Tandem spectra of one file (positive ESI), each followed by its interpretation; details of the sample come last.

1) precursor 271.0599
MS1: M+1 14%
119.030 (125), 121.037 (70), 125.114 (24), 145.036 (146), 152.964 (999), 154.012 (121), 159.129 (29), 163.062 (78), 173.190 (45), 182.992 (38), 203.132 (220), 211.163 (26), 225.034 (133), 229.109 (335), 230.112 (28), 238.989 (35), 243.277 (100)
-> Ion formula probably C15H11O5+. This scan alone may not settle the call. Much of the strong signal is not assigned to this ion. Elutes at 2846 s. Energy setting: 35.

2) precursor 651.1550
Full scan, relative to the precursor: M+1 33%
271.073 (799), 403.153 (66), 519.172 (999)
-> Ranked ion formulas (unconfirmed): C27H32NaO17+, score 0.26. Elutes at 2855 s. Energy setting: 35.

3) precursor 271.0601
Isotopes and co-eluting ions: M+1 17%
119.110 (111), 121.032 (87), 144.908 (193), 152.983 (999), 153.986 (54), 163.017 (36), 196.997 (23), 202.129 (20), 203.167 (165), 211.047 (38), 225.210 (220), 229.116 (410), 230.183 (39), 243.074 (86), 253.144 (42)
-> Ion formula probably C15H11O5+. This scan alone may not settle the call. Elutes at 2867 s. Energy setting: 35.

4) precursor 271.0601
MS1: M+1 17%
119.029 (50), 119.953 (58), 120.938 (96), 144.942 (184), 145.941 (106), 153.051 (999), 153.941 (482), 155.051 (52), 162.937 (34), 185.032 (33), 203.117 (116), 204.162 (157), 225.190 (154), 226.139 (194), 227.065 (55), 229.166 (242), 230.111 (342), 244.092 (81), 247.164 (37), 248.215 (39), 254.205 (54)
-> Ion formula probably C15H11O5+. This scan alone may not settle the call. Elutes at 2868 s. Energy setting: 35.

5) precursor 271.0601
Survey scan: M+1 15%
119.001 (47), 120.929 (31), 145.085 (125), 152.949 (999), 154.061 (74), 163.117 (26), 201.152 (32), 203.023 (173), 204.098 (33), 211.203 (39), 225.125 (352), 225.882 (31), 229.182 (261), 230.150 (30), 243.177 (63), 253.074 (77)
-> Ion formula probably C15H11O5+. This scan alone may not settle the call. Much of the strong signal is not assigned to this ion. Elutes at 2874 s. Energy setting: 35.

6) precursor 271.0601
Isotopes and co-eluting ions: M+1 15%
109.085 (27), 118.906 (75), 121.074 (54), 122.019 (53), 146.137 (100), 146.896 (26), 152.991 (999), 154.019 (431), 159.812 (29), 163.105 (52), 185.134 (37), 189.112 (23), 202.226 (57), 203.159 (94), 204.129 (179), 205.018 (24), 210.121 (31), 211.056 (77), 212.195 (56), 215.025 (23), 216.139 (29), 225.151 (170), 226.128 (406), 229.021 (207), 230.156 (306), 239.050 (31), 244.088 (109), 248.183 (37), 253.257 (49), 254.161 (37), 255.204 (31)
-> Ion formula probably C15H11O5+. This scan alone may not settle the call. Elutes at 2874 s. Energy setting: 35.

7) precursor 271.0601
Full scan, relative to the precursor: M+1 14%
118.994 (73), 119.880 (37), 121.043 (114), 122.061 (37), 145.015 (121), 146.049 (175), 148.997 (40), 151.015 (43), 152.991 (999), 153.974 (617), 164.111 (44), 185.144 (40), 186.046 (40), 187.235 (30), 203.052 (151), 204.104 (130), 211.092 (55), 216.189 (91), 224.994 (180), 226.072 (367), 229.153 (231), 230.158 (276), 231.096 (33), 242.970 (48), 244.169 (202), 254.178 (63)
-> Ion formula probably C15H11O5+. This scan alone may not settle the call. Elutes at 2878 s. Energy setting: 35.

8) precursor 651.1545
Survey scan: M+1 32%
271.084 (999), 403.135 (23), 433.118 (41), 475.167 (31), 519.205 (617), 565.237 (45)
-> Ranked ion formulas (unconfirmed): C21H37N2O17P2+, score 0.09. Elutes at 2887 s. Energy setting: 35.

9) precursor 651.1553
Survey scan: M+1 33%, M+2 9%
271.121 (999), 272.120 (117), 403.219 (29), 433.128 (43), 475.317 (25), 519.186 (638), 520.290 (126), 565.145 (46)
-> The ion is C29H31O17+. This scan alone may not settle the call. Much of the strong signal is not assigned to this ion. Elutes at 2899 s. Energy setting: 35.

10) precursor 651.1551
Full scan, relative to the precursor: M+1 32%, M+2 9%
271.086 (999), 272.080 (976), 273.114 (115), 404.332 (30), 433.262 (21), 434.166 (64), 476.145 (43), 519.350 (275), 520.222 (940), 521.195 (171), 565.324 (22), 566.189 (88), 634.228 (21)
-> The ion is C29H31O17+. This scan alone may not settle the call. Much of the strong signal is not assigned to this ion. Elutes at 2902 s. Energy setting: 35.

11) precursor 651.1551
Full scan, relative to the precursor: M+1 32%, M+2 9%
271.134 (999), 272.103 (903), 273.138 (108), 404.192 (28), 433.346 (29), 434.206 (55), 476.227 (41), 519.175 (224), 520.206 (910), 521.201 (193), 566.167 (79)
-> The ion is C29H31O17+. This scan alone may not settle the call. Elutes at 2905 s. Energy setting: 35.

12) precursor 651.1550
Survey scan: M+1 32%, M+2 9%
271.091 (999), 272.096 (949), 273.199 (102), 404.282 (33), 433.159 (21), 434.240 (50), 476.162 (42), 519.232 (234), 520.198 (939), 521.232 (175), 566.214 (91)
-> The ion is C29H31O17+. This scan alone may not settle the call. Much of the strong signal is not assigned to this ion. Elutes at 2908 s. Energy setting: 35.

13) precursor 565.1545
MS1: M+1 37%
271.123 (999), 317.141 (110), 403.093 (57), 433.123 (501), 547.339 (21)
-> Ion formula probably C26H29O14+. This scan alone may not settle the call. Much of the strong signal is not assigned to this ion. Elutes at 2909 s. Energy setting: 35.

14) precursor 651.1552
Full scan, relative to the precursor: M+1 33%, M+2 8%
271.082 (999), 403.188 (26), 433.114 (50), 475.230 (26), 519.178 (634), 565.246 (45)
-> The ion is C29H31O17+. This scan alone may not settle the call. Confidence 0.98. Elutes at 2912 s. Energy setting: 35.
Peak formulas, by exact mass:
- m/z 271.082 C12H15O7+
- m/z 433.114 C21H21O10+

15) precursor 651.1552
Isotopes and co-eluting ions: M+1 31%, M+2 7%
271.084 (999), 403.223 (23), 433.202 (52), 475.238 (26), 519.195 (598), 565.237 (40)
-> The ion is C29H31O17+. This scan alone may not settle the call. Elutes at 2916 s. Energy setting: 35.

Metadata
Listed for the study as a whole: Petroselinum crispum, blank sample
Instrument: LTQ-FT (Thermo Fisher Scientific)
Sample: treatment: cultivation shelf grown, 34S labeled; organism: Petroselinum crispum; cultivar: Paramount
Data set: LC-MS analysis of parsley
